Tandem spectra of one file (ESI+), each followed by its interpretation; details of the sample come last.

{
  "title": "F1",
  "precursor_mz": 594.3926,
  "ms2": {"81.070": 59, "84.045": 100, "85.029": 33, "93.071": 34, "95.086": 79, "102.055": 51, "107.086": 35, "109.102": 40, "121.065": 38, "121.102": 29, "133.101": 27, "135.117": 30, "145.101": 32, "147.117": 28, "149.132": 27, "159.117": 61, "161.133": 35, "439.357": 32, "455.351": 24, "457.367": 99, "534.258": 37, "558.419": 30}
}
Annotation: Losses from the precursor: HCl to 558.419. By mass alone: 161.133 C12H17+, 159.117 C12H15+, 135.117 C10H15+, 121.102 C9H13+, 121.065 C8H9O+, 109.102 C8H13+, 107.086 C8H11+, 102.055 C4H8NO2+, 95.086 C7H11+, 93.071 C7H9+, 85.029 C4H5O2+, 84.045 C4H6NO+, 81.070 C6H9+. Possible markers: 84.045 (glutamate or glutamine fragment). It comes off at 11.3 min.

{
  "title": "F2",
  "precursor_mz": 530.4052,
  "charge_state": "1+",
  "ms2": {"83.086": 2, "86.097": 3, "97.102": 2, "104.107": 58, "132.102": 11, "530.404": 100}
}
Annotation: Candidate ion formulas, none certain: C29H56NO7+, score 0.82. Under C29H56NO7+: main product ions: 132.102 C6H14NO2+, 104.107 C5H14NO+, 97.102 C7H13+, 86.097 C5H12N+, 83.086 C6H11+. It comes off at 10.8 min.

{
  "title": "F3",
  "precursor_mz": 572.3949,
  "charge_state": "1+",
  "ms2": {"81.071": [69, "C6H9+"], "84.045": [48, "C4H6NO+"], "91.055": [30, "C7H7+"], "93.070": [51, "C7H9+"], "95.086": [50, "C7H11+"], "102.055": [43, "C4H8NO2+"], "105.070": [39, "C8H9+"], "107.086": [54, "C8H11+"], "109.102": [35, "C8H13+"], "119.086": [34, "C9H11+"], "121.065": [29, "C8H9O+"], "121.101": [35, "C9H13+"], "133.101": 55, "145.101": 44, "147.117": [70, "C11H15+"], "149.133": [29, "C11H17+"], "159.117": [54, "C12H15+"], "161.133": [34, "C12H17+"], "173.133": [52, "C13H17+"], "175.112": [31, "C12H15O+"], "235.132": 92, "471.346": 100}
}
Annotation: The ion is C34H54NO6+. Estimated probability 0.97. It comes off at 10.8 min.

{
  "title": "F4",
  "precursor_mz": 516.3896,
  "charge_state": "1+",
  "ms2": {"104.107": [100, "C5H14NO+"], "132.102": [20, "C6H14NO2+"], "516.390": [93, "precursor"]}
}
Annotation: Tentatively LDGCC 18:1, CCCCCCCCC=CCCCCCCCC(=O)OCC(O)COC(OCC[N+](C)(C)C)C(=O)[O-] or a related isomer (C28H53NO7, [M+H]+). Estimated probability 0.63. It comes off at 10.4 min.
Possible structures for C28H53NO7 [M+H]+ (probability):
LDGCC 18:1, CCCCCCCCC=CCCCCCCCC(=O)OCC(O)COC(OCC[N+](C)(C)C)C(=O)[O-]: 0.63
not listed: 0.37

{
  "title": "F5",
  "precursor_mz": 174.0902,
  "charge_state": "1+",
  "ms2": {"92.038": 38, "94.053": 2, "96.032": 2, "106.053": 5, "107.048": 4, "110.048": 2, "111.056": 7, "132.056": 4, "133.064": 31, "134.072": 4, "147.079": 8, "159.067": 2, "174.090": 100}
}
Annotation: Losses from the precursor: HCN to 147.079. By mass alone: 134.072 C7H8N3+, 132.056 C7H6N3+. It comes off at 11.1 min.

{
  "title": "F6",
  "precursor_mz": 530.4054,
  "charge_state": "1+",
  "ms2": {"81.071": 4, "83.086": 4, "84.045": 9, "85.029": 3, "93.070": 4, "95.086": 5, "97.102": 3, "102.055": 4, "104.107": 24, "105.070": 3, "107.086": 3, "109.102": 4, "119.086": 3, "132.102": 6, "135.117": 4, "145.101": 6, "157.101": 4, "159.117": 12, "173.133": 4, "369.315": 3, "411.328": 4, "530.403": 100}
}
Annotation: Candidate ion formulas, none certain: C29H56NO7+, score 0.88. Under C29H56NO7+: peaks explained: 411.328 C28H43O2+, 173.133 C13H17+, 159.117 C12H15+, 157.101 C12H13+, 135.117 C10H15+, 132.102 C6H14NO2+, 119.086 C9H11+, 109.102 C8H13+, 107.086 C8H11+, 105.070 C8H9+, 104.107 C5H14NO+, 102.055 C4H8NO2+, 97.102 C7H13+, 95.086 C7H11+, 93.070 C7H9+, 85.029 C4H5O2+, 84.045 C4H6NO+, 83.086 C6H11+, 81.071 C6H9+. It comes off at 10.9 min.

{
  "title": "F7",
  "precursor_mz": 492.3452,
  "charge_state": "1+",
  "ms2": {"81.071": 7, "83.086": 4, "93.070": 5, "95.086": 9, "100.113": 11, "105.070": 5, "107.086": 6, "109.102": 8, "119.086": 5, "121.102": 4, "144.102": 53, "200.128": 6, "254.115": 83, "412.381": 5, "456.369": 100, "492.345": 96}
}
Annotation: By mass alone: 144.102 C7H14NO2+, 119.086 C9H11+, 109.102 C8H13+, 107.086 C8H11+, 105.070 C8H9+, 100.113 C6H14N+, 95.086 C7H11+, 93.070 C7H9+, 81.071 C6H9+. It comes off at 11.0 min.

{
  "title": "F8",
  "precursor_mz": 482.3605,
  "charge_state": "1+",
  "ms2": {"86.097": [11, "C5H12N+"], "104.107": [100, "C5H14NO+"], "125.000": [6, "C2H6O4P+"], "184.073": [14, "C5H15NO4P+"], "482.361": [17, "precursor"]}
}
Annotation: Likely the lipid LPC O-16:0 (C24H52NO6P, [M+H]+). Estimated probability 0.84. It comes off at 10.4 min.

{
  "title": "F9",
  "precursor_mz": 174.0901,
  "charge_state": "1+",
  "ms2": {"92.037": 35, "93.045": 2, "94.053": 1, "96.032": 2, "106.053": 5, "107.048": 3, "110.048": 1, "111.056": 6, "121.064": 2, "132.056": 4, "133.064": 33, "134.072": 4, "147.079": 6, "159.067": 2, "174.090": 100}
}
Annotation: Losses from the precursor: HCN to 147.079. By mass alone: 134.072 C7H8N3+, 132.056 C7H6N3+. It comes off at 11.3 min.

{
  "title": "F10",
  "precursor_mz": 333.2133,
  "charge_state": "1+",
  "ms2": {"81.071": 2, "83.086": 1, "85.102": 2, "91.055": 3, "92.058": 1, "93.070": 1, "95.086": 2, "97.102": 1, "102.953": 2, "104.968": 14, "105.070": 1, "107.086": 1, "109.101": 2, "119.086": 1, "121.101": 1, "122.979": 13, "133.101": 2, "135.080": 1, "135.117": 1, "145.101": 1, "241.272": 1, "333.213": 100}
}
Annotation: By mass alone: 135.117 C10H15+, 121.101 C9H13+, 119.086 C9H11+, 109.101 C8H13+, 107.086 C8H11+, 105.070 C8H9+, 97.102 C7H13+, 95.086 C7H11+, 93.070 C7H9+, 91.055 C7H7+, 85.102 C6H13+, 83.086 C6H11+, 81.071 C6H9+. Possible markers: 91.055 (benzyl or tropylium). It comes off at 10.5 min.

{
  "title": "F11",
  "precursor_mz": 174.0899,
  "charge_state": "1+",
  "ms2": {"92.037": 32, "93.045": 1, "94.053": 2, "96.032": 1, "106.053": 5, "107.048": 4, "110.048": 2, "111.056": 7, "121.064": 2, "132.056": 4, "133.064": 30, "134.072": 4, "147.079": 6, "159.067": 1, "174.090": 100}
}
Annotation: Losses from the precursor: HCN to 147.079. By mass alone: 134.072 C7H8N3+, 132.056 C7H6N3+. It comes off at 11.2 min.

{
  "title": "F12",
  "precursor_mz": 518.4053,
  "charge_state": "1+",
  "ms2": {"104.107": [100, "C5H14NO+"], "132.102": [21, "C6H14NO2+"], "518.405": [84, "precursor"]}
}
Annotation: Tentatively LDGCC 18:0, CCCCCCCCCCCCCCCCCC(=O)OCC(O)COC(OCC[N+](C)(C)C)C(=O)[O-] or a related isomer (C28H55NO7, [M+H]+). Estimated probability 0.61. It comes off at 10.8 min.
Possible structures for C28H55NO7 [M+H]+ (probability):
LDGCC 18:0, CCCCCCCCCCCCCCCCCC(=O)OCC(O)COC(OCC[N+](C)(C)C)C(=O)[O-]: 0.61
not listed: 0.39

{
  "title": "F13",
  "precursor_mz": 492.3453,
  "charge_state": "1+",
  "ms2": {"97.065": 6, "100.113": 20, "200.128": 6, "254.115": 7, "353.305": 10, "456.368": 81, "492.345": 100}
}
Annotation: By mass alone: 100.113 C6H14N+, 97.065 C6H9O+. It comes off at 10.8 min.

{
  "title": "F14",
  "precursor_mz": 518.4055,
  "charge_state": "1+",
  "ms2": {"86.097": [4, "C5H12N+"], "104.107": [100, "C5H14NO+"], "132.102": [22, "C6H14NO2+"], "178.107": [7, "C7H16NO4+"], "518.405": [86, "precursor"]}
}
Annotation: Tentatively LDGCC 18:0, CCCCCCCCCCCCCCCCCC(=O)OCC(O)COC(OCC[N+](C)(C)C)C(=O)[O-] or a related isomer (C28H55NO7, [M+H]+). Estimated probability 0.61. It comes off at 10.6 min.
Possible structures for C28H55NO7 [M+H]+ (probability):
LDGCC 18:0, CCCCCCCCCCCCCCCCCC(=O)OCC(O)COC(OCC[N+](C)(C)C)C(=O)[O-]: 0.61
not listed: 0.39

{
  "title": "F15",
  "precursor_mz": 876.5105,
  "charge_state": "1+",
  "ms2": {"81.070": [27, "C6H9+"], "85.065": [47, "C5H9O+"], "93.070": [29, "C7H9+"], "95.086": [31, "C7H11+"], "105.070": [28, "C8H9+"], "107.086": [36, "C8H11+"], "121.065": [35, "C8H9O+"], "133.101": 40, "135.080": [29, "C9H11O+"], "139.075": [45, "C8H11O2+"], "145.101": 35, "149.096": [61, "C10H13O+"], "161.096": [47, "C11H13O+"], "165.091": [31, "C10H13O2+"], "167.107": [33, "C10H15O2+"], "177.091": [83, "C11H13O2+"], "191.107": [26, "C12H15O2+"], "195.102": [100, "C11H15O3+"], "213.112": 91, "257.154": [37, "C17H21O2+"], "805.452": [30, "C47H65O11+ (loss of H9NO3)"], "823.460": 30}
}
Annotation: Tentatively CC1=CC(C)CC2(C)CCC(O2)C23CCC(C)(CC(O2)C2OC(C)(CC2=O)C2OC4(CCCC(O4)C(C)C(=O)OC4CC(C5(O)OCCC(C)C5O)OC4C=C1)CCC2O)O3 or a related isomer (C47H70O14, [M+NH4]+). Estimated probability 0.51. It comes off at 10.8 min.

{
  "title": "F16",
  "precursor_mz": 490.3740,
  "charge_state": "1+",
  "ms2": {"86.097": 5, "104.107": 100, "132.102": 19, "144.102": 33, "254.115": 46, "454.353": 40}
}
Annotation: By mass alone: 144.102 C7H14NO2+, 132.102 C6H14NO2+, 104.107 C5H14NO+. Possible markers: 104.107 (choline). Candidate ion formulas, none certain: C26H52NO7+, score 0.82. It comes off at 10.6 min.

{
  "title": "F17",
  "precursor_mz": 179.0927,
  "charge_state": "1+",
  "ms2": {"81.045": [14, "C4H5N2+ (loss of C4H6N2O)"], "82.066": [6, "C5H8N+ (loss of C3H3N3O)"], "83.061": [6, "C4H7N2+ (loss of C4H4N2O)"], "95.061": [35, "C5H7N2+ (loss of C3H4N2O)"], "96.056": [7, "C4H6N3+ (loss of C4H5NO)"], "97.077": [19, "C5H9N2+ (loss of C3H2N2O)"], "109.077": [8, "C6H9N2+ (loss of C2H2N2O)"], "110.072": [12, "C5H8N3+ (loss of C3H3NO)"], "111.092": [9, "C6H11N2+ (loss of C2N2O)"], "120.056": [6, "C6H6N3+ (loss of C2H5NO)"], "121.076": [12, "C7H9N2+ (loss of CH2N2O)"], "122.072": [9, "C6H8N3+ (loss of C2H3NO)"], "124.087": [8, "C6H10N3+ (loss of C2HNO)"], "136.087": [20, "C7H10N3+ (loss of HNCO)"], "137.082": [100, "C6H9N4+ (loss of C2H2O)"], "137.107": 6, "138.103": 29, "139.110": 7, "152.118": 8, "161.082": [9, "C8H9N4+ (loss of H2O)"], "162.103": 29, "179.094": [23, "precursor"]}
}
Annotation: C8H11N4O+; most likely C8H10N4O as [M+H]+. No structure assigned. Estimated probability 0.86. It comes off at 11.4 min.

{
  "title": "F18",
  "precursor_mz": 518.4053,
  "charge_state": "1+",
  "ms2": {"81.070": [6, "C6H9+"], "95.086": [6, "C7H11+"], "102.056": [4, "C4H8NO2+"], "104.107": [100, "C5H14NO+"], "107.086": [4, "C8H11+"], "109.102": [5, "C8H13+"], "121.101": [5, "C9H13+"], "132.102": [17, "C6H14NO2+"], "399.291": 4, "417.299": 9, "482.384": [8, "C28H52NO5+ (loss of 2 H2O)"], "518.409": [96, "precursor"]}
}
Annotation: Tentatively LDGCC 18:0, CCCCCCCCCCCCCCCCCC(=O)OCC(O)COC(OCC[N+](C)(C)C)C(=O)[O-] or a related isomer (C28H55NO7, [M+H]+). Estimated probability 0.57. It comes off at 11.0 min.

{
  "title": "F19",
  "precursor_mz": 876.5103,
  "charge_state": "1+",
  "ms2": {"85.065": [47, "C5H9O+"], "93.070": [32, "C7H9+"], "95.050": [29, "C6H7O+"], "95.086": [29, "C7H11+"], "107.086": [38, "C8H11+"], "121.065": [35, "C8H9O+"], "131.086": [30, "C10H11+"], "133.101": 36, "135.081": [30, "C9H11O+"], "139.075": [40, "C8H11O2+"], "149.096": [59, "C10H13O+"], "161.096": [62, "C11H13O+"], "165.091": [30, "C10H13O2+"], "167.107": [38, "C10H15O2+"], "177.091": [77, "C11H13O2+"], "179.107": [41, "C11H15O2+"], "184.073": [29, "C9H12O4+•"], "191.107": [32, "C12H15O2+"], "195.102": [100, "C11H15O3+"], "213.112": 100, "805.452": 34, "823.463": [29, "C47H67O12+ (loss of 2 H2O + NH3)"]}
}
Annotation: Tentatively CC1=CC(C)CC2(C)CCC(O2)C23CCC(C)(CC(O2)C2OC(C)(CC2=O)C2OC4(CCCC(O4)C(C)C(=O)OC4CC(C5(O)OCCC(C)C5O)OC4C=C1)CCC2O)O3 or a related isomer (C47H70O14, [M+NH4]+). Estimated probability 0.51. It comes off at 10.6 min.

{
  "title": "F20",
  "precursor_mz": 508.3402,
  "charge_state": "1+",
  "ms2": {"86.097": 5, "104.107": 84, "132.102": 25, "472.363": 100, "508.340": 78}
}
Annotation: By mass alone: 132.102 C6H14NO2+, 104.107 C5H14NO+. Possible markers: 104.107 (choline). It comes off at 10.6 min.

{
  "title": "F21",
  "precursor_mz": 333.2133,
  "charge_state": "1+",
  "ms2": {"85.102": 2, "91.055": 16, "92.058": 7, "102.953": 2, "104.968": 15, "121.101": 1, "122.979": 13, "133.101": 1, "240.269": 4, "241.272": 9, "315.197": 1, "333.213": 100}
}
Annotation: By mass alone: 91.055 C7H7+, 85.102 C6H13+. Possible markers: 91.055 (benzyl or tropylium). It comes off at 10.4 min.

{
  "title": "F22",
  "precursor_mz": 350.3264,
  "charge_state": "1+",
  "ms2": {"85.102": [34, "C6H13+"], "89.060": 79, "107.070": [5, "C4H11O3+"], "133.086": 24, "151.097": [100, "C6H15O4+"], "333.301": [19, "C19H41O4+ (loss of NH3)"]}
}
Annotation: Tentatively 2-[2-(2-tridecoxyethoxy)ethoxy]ethanol, CCCCCCCCCCCCCOCCOCCOCCO or a related isomer (C19H40O4, [M+NH4]+). Class: Organooxygen compounds. Estimated probability 0.57. It comes off at 10.9 min.
Possible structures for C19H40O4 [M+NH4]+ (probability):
2-[2-(2-tridecoxyethoxy)ethoxy]ethanol, CCCCCCCCCCCCCOCCOCCOCCO: 0.57
not listed: 0.43

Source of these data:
Source given for the study: environmental samples
MS platform: Q Exactive
Preparation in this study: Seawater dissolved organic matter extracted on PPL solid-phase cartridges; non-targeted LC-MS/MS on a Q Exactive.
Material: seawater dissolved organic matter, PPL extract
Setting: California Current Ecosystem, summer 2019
Extract: PPL solid-phase extraction
Title: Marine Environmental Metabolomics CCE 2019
